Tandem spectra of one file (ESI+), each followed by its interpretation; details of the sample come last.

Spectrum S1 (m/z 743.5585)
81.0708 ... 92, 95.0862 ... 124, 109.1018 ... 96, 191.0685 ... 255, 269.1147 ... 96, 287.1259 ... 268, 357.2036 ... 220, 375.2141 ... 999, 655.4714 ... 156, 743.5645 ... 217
Best ion formula, uncertain: C47H76NaO5+. tR 21.3 min.

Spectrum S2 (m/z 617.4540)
55.0552 ... 503 (C4H7+), 69.0708 ... 474 (C5H9+), 81.0705 ... 702 (C6H9+), 83.0861 ... 447 (C6H11+), 95.0859 ... 999 (C7H11+), 131.0340 ... 470 (C5H7O4+), 492.2454 ... 483, 588.7445 ... 489
A weak lead: PA 31:0, C34H67O8P, [M+H-H2O]+. This scan alone may not settle the call. tR 21.4 min.

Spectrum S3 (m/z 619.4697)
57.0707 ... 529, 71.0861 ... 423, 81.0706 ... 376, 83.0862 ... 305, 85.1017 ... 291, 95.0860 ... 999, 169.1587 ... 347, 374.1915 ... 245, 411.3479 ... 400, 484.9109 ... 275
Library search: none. No formula scored well. By mass alone: 95.0860 C7H11+, 85.1017 C6H13+, 83.0862 C6H11+, 81.0706 C6H9+, 71.0861 C5H11+. tR 21.2 min.

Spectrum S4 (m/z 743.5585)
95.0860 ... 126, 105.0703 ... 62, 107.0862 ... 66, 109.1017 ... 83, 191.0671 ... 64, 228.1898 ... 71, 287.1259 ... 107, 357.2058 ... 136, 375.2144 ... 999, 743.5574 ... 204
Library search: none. No formula scored well. By mass alone: 109.1017 C8H13+, 107.0862 C8H11+, 105.0703 C8H9+, 95.0860 C7H11+. tR 21.1 min.

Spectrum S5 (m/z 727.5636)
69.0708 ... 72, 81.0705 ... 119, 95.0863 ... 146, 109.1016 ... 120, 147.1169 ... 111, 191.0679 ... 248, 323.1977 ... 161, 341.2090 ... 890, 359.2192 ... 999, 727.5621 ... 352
Best ion formula, uncertain: C47H76NaO4+. tR 21.3 min.

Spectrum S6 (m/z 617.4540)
51.0750 ... 544, 69.0707 ... 999 (C5H9+), 81.0708 ... 534 (C6H9+), 95.0861 ... 636 (C7H11+), 130.1281 ... 500
Best ion formula, uncertain: C34H66O7P+. This scan alone may not settle the call. tR 21.2 min.

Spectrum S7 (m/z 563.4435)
67.0551 ... 66 (C5H7+), 69.0709 ... 58 (C5H9+), 81.0706 ... 94 (C6H9+), 83.0862 ... 84 (C6H11+), 95.0860 ... 111 (C7H11+), 109.1015 ... 73 (C8H13+), 147.1171 ... 58 (C11H15+), 161.1327 ... 54 (C12H17+), 195.0991 ... 999 (C9H16NaO3+), 563.4452 ... 118 (C36H60NaO3+ precursor)
Best ion formula, uncertain: C36H60NaO3+. Likely class: Steroids and steroid derivatives. tR 21.1 min.
Chance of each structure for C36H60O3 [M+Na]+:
  0.34 CC(C)CCCC(C)C1CCC2C3CC=C4CC(OC(=O)CCCCCCCC=O)CCC4(C)C3CCC12C
  0.07 CC(=O)CCCCCCC(=O)OC1CCC2(C)C(=CCC3C2CCC2(C)C(C(C)CCCC(C)C)CCC32)C1
  0.59 none of these

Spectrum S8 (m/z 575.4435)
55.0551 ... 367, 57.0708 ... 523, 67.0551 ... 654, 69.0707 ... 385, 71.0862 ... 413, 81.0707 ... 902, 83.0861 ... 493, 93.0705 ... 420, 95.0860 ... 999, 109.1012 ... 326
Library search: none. No formula scored well. By mass alone: 109.1012 C8H13+, 95.0860 C7H11+, 93.0705 C7H9+, 83.0861 C6H11+, 81.0707 C6H9+, 71.0862 C5H11+. tR 21.2 min.

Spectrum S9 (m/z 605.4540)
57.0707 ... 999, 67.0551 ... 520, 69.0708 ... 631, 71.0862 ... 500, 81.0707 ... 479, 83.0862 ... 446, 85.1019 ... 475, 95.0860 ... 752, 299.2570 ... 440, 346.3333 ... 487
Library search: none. No formula scored well. By mass alone: 95.0860 C7H11+, 85.1019 C6H13+, 83.0862 C6H11+, 71.0862 C5H11+. tR 21.4 min.

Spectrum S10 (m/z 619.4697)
55.0552 ... 670 (C4H7+), 67.0552 ... 607 (C5H7+), 68.9774 ... 342, 69.0707 ... 999 (C5H9+), 81.0707 ... 685 (C6H9+), 95.0862 ... 830 (C7H11+), 109.1019 ... 824 (C8H13+), 184.1581 ... 366, 251.1270 ... 505, 379.3907 ... 424
A weak lead: PA O-31:1, C34H67O7P, [M+H]+. This scan alone may not settle the call. tR 21.1 min.

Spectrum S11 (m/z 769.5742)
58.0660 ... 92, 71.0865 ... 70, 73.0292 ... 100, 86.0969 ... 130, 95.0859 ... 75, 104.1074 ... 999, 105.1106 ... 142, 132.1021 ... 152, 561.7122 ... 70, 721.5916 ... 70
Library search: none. No formula scored well. By mass alone: 132.1021 C6H14NO2+, 104.1074 C5H14NO+, 95.0859 C7H11+, 86.0969 C5H12N+. tR 21.1 min.

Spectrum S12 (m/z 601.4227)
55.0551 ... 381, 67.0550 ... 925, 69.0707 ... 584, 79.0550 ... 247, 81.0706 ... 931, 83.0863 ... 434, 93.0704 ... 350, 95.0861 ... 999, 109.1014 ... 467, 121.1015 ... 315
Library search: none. No formula scored well. By mass alone: 121.1015 C9H13+, 109.1014 C8H13+, 95.0861 C7H11+, 93.0704 C7H9+, 83.0863 C6H11+, 81.0706 C6H9+, 79.0550 C6H7+. tR 21.1 min.

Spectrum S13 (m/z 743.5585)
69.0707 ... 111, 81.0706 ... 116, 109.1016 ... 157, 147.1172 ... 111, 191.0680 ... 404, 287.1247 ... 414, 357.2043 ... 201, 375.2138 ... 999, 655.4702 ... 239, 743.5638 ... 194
Best ion formula, uncertain: C47H76NaO5+. tR 21.3 min.

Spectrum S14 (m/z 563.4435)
57.0709 ... 581 (C4H9+), 67.0551 ... 330 (C5H7+), 69.0709 ... 323 (C5H9+), 71.0863 ... 381 (C5H11+), 78.9832 ... 295, 81.0705 ... 559 (C6H9+), 85.1021 ... 294 (C6H13+), 95.0861 ... 999 (C7H11+), 109.1015 ... 435 (C8H13+), 195.0991 ... 961 (C9H16NaO3+)
Likely formula C36H60O3 ([M+Na]+, ion C36H60NaO3+). Likely class: Steroids and steroid derivatives. This scan alone may not settle the call. tR 21.3 min.
Chance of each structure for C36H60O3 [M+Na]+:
  0.12 CC(=O)CCCCCCC(=O)OC1CCC2(C)C(=CCC3C2CCC2(C)C(C(C)CCCC(C)C)CCC32)C1
  0.11 CC(C)CCCC(C)C1CCC2C3CC=C4CC(OC(=O)CCCCCCCC=O)CCC4(C)C3CCC12C
  0.77 none of these

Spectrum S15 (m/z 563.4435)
57.0707 ... 999 (C4H9+), 67.0551 ... 664 (C5H7+), 69.0708 ... 624 (C5H9+), 71.0864 ... 552 (C5H11+), 81.0707 ... 665 (C6H9+), 83.0862 ... 286 (C6H11+), 85.1020 ... 280 (C6H13+), 95.0863 ... 761 (C7H11+), 109.1019 ... 452 (C8H13+), 195.1000 ... 375 (C9H16NaO3+)
Likely formula C36H60O3 ([M+Na]+, ion C36H60NaO3+). Likely class: Steroids and steroid derivatives. This scan alone may not settle the call. tR 21.4 min.
Chance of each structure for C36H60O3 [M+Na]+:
  0.12 CC(=O)CCCCCCC(=O)OC1CCC2(C)C(=CCC3C2CCC2(C)C(C(C)CCCC(C)C)CCC32)C1
  0.11 CC(C)CCCC(C)C1CCC2C3CC=C4CC(OC(=O)CCCCCCCC=O)CCC4(C)C3CCC12C
  0.77 none of these

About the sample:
Source: Homo sapiens
Acquired on: Q Exactive Plus
Material: blood plasma
Extract: MTBE/methanol
Project: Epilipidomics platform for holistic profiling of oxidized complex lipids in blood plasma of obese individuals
